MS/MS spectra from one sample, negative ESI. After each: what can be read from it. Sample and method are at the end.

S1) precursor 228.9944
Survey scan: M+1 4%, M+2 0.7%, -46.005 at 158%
164.1567 <9>
114.9917 <14>
112.9869 <14>
91.9892 <10>
68.9958 <100> CF3- loss of C3H3F3O4
64.0661 <8>
Ion formula C4H3F6O4-; adduct and structure open. Class: Organooxygen compounds. A better scan would help confirm this. (p = 0.97). Eluted at 30.3 min. Energy setting: 53.

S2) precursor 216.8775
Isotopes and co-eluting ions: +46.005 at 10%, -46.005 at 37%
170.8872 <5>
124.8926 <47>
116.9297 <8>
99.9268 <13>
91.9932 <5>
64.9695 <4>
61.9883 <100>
Likely inorganic or metal-containing ion. A better scan would help confirm this. (p = 0.78). Eluted at 30.4 min. Energy setting: 53.

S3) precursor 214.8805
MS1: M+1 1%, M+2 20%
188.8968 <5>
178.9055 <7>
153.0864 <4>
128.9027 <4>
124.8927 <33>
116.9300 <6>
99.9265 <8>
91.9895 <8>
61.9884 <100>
Likely inorganic or metal-containing ion. A better scan would help confirm this. (p = 0.78). Eluted at 30.5 min. Energy setting: 53.

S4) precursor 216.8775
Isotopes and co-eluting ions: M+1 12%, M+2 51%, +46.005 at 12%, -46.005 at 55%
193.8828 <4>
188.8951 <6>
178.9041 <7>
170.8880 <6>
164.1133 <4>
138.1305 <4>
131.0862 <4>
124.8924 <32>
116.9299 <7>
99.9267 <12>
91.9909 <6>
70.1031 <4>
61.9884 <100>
Likely inorganic or metal-containing ion. A better scan would help confirm this. (p = 0.78). Eluted at 30.9 min. Energy setting: 53.

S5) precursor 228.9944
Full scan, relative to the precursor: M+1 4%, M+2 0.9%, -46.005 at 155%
128.9914 <10>
114.9917 <11>
112.9869 <11>
91.9925 <20>
68.9959 <100> CF3- loss of C3H3F3O4
67.8999 <10>
Ion formula C4H3F6O4-; adduct and structure open. Class: Organooxygen compounds. A better scan would help confirm this. (p = 0.97). Eluted at 31.1 min. Energy setting: 53.

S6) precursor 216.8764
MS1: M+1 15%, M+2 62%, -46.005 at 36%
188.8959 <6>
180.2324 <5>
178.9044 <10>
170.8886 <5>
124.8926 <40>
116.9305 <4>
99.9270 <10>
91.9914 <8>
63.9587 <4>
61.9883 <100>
Likely inorganic or metal-containing ion. A better scan would help confirm this. (p = 0.71). Eluted at 31.4 min. Energy setting: 53.

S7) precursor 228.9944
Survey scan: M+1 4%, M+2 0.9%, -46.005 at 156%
198.2310 <10>
114.9816 <10>
112.9873 <10>
91.9920 <13>
68.9958 <100> CF3- loss of C3H3F3O4
61.9883 <8>
54.0085 <8>
Ion formula C4H3F6O4-; adduct and structure open. Class: Organooxygen compounds. A better scan would help confirm this. (p = 0.97). Eluted at 31.5 min. Energy setting: 53.

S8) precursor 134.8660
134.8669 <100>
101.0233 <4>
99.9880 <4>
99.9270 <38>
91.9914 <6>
Likely inorganic or metal-containing ion. (p = 0.65) The spectrum may be mixed. Eluted at 32.0 min. Energy setting: 53.

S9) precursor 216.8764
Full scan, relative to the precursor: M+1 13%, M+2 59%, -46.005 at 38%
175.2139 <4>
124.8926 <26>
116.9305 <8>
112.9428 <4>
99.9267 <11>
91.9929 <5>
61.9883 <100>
Likely inorganic or metal-containing ion. A better scan would help confirm this. (p = 0.77). Eluted at 32.1 min. Energy setting: 53.

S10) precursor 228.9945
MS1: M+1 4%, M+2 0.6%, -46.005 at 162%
183.9927 <7>
113.9907 <14>
112.9869 <19>
69.9993 <30>
68.9959 <100> CF3- loss of C3H3F3O4
61.9883 <4>
57.8954 <3>
Ion formula C4H3F6O4-; adduct and structure open. Class: Organooxygen compounds. A better scan would help confirm this. (p = 0.96). Eluted at 32.2 min. Energy setting: 53.

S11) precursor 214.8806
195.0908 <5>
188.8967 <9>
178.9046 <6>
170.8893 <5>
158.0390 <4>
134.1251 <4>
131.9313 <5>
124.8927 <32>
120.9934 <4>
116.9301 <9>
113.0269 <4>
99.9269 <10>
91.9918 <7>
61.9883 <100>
Likely inorganic or metal-containing ion. A better scan would help confirm this. (p = 0.78). Eluted at 32.7 min. Energy setting: 53.

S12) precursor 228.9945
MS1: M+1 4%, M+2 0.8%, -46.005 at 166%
148.9568 <12>
116.1578 <10>
112.9869 <13>
91.9940 <10>
91.9885 <19>
68.9958 <100> CF3- loss of C3H3F3O4
Ion formula C4H3F6O4-; adduct and structure open. Class: Organooxygen compounds. A better scan would help confirm this. (p = 0.97). Eluted at 32.7 min. Energy setting: 53.

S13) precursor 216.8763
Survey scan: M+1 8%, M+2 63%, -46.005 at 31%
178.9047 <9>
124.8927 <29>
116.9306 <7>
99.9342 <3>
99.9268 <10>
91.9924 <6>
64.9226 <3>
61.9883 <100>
Likely inorganic or metal-containing ion. A better scan would help confirm this. (p = 0.67). Eluted at 32.8 min. Energy setting: 53.

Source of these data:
MS platform: Thermo Q Exactive Orbitrap
Run type: blank
Project: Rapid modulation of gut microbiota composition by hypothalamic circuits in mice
